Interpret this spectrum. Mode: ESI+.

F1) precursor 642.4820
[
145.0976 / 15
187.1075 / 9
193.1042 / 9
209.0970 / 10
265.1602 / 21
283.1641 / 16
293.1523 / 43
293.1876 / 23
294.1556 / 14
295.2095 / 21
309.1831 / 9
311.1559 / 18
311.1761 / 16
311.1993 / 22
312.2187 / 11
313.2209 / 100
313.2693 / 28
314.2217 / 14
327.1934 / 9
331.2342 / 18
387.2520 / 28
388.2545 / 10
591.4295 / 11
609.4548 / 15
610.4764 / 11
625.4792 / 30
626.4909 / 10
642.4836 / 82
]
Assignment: The ion is C40H65O6+. What was isolated is the M+1 isotope of that ion. Eluted at 7.5 min.

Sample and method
Sample origin: Lecanicillium psalliotae
Mass spectrometer: Xevo TQ MS
Strain: H35
Medium: coffee
Dataset: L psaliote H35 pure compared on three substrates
Tags: Hyperparasite fungi
MassIVE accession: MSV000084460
